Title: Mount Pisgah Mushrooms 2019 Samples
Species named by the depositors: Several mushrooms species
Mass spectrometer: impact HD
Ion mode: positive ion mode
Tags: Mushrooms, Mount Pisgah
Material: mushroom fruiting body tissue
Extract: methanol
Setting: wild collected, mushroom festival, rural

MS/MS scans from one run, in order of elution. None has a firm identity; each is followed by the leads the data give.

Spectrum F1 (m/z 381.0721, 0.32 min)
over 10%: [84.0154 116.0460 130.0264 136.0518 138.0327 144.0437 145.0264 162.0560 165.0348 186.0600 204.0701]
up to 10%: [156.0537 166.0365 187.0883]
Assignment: Likely inorganic or metal-containing ion. A better scan would help confirm this. Confidence 0.63.

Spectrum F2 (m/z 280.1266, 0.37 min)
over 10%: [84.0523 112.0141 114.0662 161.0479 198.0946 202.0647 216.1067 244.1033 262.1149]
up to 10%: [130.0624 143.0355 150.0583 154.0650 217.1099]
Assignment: Precursor loses H2O to 262.1149. Low-mass fragments fit 114.0662 C4H8N3O+.

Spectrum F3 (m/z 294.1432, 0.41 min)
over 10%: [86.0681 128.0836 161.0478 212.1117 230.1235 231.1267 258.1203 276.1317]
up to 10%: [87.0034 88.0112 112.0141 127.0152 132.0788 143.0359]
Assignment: Precursor loses H2O to 276.1317, 2 H2O to 258.1203.

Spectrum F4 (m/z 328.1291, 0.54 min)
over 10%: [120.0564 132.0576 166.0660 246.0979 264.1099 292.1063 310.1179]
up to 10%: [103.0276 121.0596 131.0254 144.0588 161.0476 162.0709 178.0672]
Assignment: Precursor loses H2O to 310.1179, 2 H2O to 292.1063. Low-mass fragments fit 166.0660 C12H8N+.

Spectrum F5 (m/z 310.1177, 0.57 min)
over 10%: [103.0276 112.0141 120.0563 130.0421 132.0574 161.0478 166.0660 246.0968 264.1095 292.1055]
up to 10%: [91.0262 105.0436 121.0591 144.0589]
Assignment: Precursor loses H2O to 292.1055. Low-mass fragments fit 166.0660 C12H8N+.

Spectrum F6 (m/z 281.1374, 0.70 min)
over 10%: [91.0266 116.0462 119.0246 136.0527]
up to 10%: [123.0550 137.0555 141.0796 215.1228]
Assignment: Ion formula probably C11H17N6O3+. Confidence 0.65.
Annotated peaks: m/z 116.0462 C3H6N3O2+; m/z 123.0550 C6H7N2O+

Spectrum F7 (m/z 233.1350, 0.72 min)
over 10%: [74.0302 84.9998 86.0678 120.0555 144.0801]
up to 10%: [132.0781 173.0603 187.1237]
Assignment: No confident match or formula.

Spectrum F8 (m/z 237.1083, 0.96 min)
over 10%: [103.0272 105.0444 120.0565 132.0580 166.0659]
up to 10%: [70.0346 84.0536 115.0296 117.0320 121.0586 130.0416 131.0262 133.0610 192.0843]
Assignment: Unknown.

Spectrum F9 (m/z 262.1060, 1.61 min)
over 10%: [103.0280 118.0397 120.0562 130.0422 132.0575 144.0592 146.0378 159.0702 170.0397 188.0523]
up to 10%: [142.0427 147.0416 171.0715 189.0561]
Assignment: Ion formula probably C10H12N7O2+. A better scan would help confirm this. Some main peaks are unassigned, so the spectrum may be mixed.

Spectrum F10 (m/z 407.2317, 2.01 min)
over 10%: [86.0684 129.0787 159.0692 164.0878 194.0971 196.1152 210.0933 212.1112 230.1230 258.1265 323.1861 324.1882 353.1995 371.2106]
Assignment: Precursor loses 2 H2O to 371.2106, 3 H2O to 353.1995.

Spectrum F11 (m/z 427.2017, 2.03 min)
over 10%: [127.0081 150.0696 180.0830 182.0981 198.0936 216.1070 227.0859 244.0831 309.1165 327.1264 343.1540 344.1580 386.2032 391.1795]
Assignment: Precursor loses 2 H2O to 391.1795.

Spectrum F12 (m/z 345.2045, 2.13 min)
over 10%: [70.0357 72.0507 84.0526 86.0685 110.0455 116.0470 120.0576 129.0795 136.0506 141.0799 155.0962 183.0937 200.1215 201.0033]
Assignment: Unknown.

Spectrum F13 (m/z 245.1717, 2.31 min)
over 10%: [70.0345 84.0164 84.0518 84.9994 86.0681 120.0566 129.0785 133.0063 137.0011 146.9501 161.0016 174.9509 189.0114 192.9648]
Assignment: Unknown.

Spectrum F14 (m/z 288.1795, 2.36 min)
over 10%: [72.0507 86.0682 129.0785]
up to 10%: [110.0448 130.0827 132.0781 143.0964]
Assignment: Likely magnesium adduct ion: MgC13H28O5+. Confidence 0.64.

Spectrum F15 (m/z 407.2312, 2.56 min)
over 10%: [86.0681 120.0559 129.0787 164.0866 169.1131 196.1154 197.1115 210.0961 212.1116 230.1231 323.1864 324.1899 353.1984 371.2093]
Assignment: Precursor loses 2 H2O to 371.2093, 3 H2O to 353.1984.

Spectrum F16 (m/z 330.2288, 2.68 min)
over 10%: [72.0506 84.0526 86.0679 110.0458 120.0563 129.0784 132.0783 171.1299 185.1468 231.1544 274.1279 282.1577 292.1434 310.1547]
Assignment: Ion formula probably C17H32NO5+. A better scan would help confirm this. Some main peaks are unassigned, so the spectrum may be mixed.

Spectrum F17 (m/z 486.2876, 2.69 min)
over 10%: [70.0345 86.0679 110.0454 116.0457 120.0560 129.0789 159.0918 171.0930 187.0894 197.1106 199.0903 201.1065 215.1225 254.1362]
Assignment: Low-mass fragments fit 159.0918 C10H11N2+. Possible markers: 159.0918 (tryptophan immonium).

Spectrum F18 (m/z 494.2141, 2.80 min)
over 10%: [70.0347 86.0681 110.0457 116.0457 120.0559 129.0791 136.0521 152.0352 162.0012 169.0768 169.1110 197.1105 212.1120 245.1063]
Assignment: Unassigned.

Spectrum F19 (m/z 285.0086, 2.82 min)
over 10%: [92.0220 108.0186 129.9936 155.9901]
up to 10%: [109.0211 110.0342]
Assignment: No confident match or formula.

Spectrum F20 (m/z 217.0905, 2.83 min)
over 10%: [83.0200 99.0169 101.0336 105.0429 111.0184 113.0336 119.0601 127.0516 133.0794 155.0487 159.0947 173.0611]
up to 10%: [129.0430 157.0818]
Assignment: Unknown.

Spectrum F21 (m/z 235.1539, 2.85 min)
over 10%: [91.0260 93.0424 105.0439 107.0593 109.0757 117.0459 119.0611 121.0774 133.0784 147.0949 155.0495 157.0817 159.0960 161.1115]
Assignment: Low-mass fragments fit 109.0757 C6H9N2+, 105.0439 C6H5N2+.

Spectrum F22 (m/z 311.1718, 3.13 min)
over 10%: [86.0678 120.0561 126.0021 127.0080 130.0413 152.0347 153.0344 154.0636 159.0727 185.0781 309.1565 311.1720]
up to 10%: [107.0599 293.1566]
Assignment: Low-mass fragments fit 107.0599 C6H7N2+.

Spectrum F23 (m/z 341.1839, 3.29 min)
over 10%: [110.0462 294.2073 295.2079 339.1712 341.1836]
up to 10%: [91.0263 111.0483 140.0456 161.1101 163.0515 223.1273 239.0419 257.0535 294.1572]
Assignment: Not annotated.

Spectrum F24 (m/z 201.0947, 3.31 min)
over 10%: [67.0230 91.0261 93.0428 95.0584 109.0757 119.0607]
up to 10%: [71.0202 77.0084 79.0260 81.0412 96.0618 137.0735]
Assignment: Not annotated.

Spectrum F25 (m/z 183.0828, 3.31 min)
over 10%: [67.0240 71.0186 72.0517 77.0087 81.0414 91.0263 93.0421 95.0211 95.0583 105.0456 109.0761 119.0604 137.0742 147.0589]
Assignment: Low-mass fragments fit 109.0761 C6H9N2+.

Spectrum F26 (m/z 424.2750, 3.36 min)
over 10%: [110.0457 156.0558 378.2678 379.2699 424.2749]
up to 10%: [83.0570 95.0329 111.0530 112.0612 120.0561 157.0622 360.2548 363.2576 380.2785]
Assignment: Precursor loses CH2O2 to 378.2678.

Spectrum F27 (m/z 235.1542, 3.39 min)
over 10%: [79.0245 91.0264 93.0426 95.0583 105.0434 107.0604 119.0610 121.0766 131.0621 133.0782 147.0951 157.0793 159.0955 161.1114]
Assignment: Low-mass fragments fit 107.0604 C6H7N2+.

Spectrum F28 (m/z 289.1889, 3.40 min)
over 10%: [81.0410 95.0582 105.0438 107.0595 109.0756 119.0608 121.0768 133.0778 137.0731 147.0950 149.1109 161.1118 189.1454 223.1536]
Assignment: Low-mass fragments fit 109.0756 C6H9N2+, 107.0595 C6H7N2+.

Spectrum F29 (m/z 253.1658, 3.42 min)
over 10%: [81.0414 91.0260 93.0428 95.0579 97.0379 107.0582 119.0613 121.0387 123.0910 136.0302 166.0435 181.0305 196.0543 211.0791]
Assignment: Low-mass fragments fit 123.0910 C7H11N2+.
